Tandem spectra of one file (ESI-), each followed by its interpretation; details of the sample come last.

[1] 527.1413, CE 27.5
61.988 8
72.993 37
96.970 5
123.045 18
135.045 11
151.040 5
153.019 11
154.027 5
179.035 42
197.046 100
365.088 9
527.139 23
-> Ion C23H27O14-, likely [M-H]- of C23H28O14; structure open. Confidence 0.74.
Peak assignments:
  72.993 = C2HO3-
  123.045 = C7H7O2-
  135.045 = C8H7O2-
  151.040 = C8H7O3-
  153.019 = C7H5O4-
  179.035 = C9H7O4-
  197.046 = C9H9O5-
  365.088 = C17H17O9- (C6H10O5 lost)
  527.139 = C23H27O14- precursor

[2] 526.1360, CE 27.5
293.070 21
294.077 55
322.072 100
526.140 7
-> Formula candidates: C26H24NO11- 0.69. The first would be C26H25NO11 as [M-H]-. Assuming C26H24NO11-: main product ions: 322.072 C18H12NO5-, 294.077 C17H12NO4-.

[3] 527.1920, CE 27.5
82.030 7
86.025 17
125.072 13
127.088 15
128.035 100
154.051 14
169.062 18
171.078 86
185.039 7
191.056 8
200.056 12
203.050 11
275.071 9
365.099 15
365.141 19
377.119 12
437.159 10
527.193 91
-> Precursor loses C6H10O5 to 365.141. By mass alone: 171.078 C7H11N2O3-, 169.062 C7H9N2O3-, 154.051 C7H8NO3-, 128.035 C5H6NO3-, 127.088 C6H11N2O-, 125.072 C6H9N2O-, 86.025 C3H4NO2-, 82.030 C4H4NO-. Formula candidates: C20H35N2O12S- 0.14.

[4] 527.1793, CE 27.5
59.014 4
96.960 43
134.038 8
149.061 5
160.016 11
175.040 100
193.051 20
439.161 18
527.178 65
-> Ion C24H31O13-, likely [M-H]- of C24H32O13; structure open. Confidence 0.73.
Peak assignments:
  59.014 = C2H3O2-
  149.061 = C9H9O2-
  175.040 = C10H7O3-
  193.051 = C10H9O4-
  439.161 = C21H27O10- (C3H4O3 lost)
  527.178 = C24H31O13- precursor

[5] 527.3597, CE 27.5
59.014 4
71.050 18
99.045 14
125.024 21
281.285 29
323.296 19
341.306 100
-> Ion C29H51O8-, likely [M-H]- of C29H52O8; structure open. Confidence 0.86.
Peak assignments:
  59.014 = C2H3O2-
  71.050 = C4H7O-
  99.045 = C5H7O2-
  125.024 = C6H5O3-
  281.285 = C19H37O-
  323.296 = C21H39O2-
  341.306 = C21H41O3- (C8H10O5 lost)

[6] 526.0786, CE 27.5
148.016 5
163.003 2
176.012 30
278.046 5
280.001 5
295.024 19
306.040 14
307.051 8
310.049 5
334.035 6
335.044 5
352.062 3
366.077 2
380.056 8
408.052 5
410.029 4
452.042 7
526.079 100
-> Formula candidates: C28H16NO10- 0.76. The first would be C28H17NO10 as [M-H]-.

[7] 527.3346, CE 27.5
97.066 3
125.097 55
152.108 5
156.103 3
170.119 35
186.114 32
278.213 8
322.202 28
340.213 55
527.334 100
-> By mass alone: 170.119 C9H16NO2-, 152.108 C9H14NO-, 125.097 C8H13O-. Formula candidates: C27H47N2O8- 0.32.

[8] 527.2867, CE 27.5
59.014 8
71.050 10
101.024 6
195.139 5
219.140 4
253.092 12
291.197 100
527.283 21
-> Ion C27H43O10-, likely [M-H]- of C27H44O10; structure open. Confidence 0.84.
Peak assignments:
  59.014 = C2H3O2-
  71.050 = C4H7O-
  101.024 = C4H5O3-
  195.139 = C12H19O2-
  219.140 = C14H19O2-
  291.197 = C18H27O3-
  527.283 = C27H43O10- precursor

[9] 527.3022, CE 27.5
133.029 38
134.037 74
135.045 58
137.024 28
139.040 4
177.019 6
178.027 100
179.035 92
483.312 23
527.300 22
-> Ion formula probably C31H43O7-. Confidence 0.63.
Peak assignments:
  133.029 = C8H5O2-
  134.037 = C8H6O2-•
  135.045 = C8H7O2-
  137.024 = C7H5O3-
  139.040 = C7H7O3-
  177.019 = C9H5O4-
  178.027 = C9H6O4-•
  179.035 = C9H7O4-
  483.312 = C30H43O5- (CO2 lost)
  527.300 = C31H43O7- precursor

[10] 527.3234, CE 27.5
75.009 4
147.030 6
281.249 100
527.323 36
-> Formula candidates: C28H47O9- 0.75; C29H43N4O5- 0.10. Assuming C28H47O9-: peaks explained: 281.249 C18H33O2-, 147.030 C5H7O5-, 75.009 C2H3O3-.

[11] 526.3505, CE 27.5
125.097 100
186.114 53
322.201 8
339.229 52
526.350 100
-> Ion formula probably C27H48N3O7-. Confidence 0.73.
Peak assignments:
  125.097 = C8H13O-
  186.114 = C9H16NO3-
  339.229 = C18H31N2O4- (C9H17NO3 lost)
  526.350 = C27H48N3O7- precursor

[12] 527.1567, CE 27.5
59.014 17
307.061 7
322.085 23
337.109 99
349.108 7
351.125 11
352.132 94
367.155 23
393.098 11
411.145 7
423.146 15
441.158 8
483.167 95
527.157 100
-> Ion formula probably C27H27O11-. Confidence 0.81.
Peak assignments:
  59.014 = C2H3O2-
  307.061 = C18H11O5-
  322.085 = C19H14O5-•
  337.109 = C20H17O5- (C7H10O6 lost)
  349.108 = C21H17O5- (C6H10O6 lost)
  351.125 = C21H19O5- (C6H8O6 lost)
  352.132 = C21H20O5-•
  367.155 = C22H23O5- (C5H4O6 lost)
  393.098 = C22H17O7- (C5H10O4 lost)
  411.145 = C23H23O7- (C4H4O4 lost)
  423.146 = C24H23O7- (C3H4O4 lost)
  483.167 = C26H27O9- (CO2 lost)
  527.157 = C27H27O11- precursor

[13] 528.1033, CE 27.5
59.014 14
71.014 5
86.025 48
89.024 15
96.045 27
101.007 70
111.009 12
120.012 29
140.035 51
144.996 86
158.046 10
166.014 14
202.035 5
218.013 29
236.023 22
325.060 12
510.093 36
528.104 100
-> Precursor loses H2O to 510.093. By mass alone: 140.035 C6H6NO3-, 111.009 C5H3O3-, 96.045 C5H6NO-, 89.024 C3H5O3-, 86.025 C3H4NO2-, 71.014 C3H3O2-, 59.014 C2H3O2-. Possible markers: 89.024 (lactate). Formula candidates: C18H26NO15S- 0.22.

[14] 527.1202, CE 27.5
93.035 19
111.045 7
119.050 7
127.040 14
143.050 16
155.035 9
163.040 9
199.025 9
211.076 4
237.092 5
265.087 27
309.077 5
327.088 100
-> Ion C26H23O12-, likely [M-H]- of C26H24O12; structure open. Confidence 0.72.
Peak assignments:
  93.035 = C6H5O-
  111.045 = C6H7O2-
  119.050 = C8H7O-
  127.040 = C6H7O3-
  143.050 = C10H7O-
  155.035 = C7H7O4-
  163.040 = C9H7O3-
  199.025 = C8H7O6-
  211.076 = C14H11O2-
  237.092 = C16H13O2-
  265.087 = C17H13O3-
  309.077 = C18H13O5-
  327.088 = C18H15O6-

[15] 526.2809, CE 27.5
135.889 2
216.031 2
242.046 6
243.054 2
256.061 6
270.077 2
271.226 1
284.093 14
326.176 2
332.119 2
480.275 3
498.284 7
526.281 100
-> Ion formula probably C30H40NO7-. Confidence 0.89.
Peak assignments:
  216.031 = C11H6NO4-
  242.046 = C13H8NO4-
  243.054 = C13H9NO4-•
  256.061 = C14H10NO4-
  270.077 = C15H12NO4-
  284.093 = C16H14NO4-
  326.176 = C20H24NO3-
  480.275 = C29H38NO5- (CH2O2 lost)
  526.281 = C30H40NO7- precursor

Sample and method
Organism listed for the study: Coptis chinensis
MS platform: Q Exactive
Dataset: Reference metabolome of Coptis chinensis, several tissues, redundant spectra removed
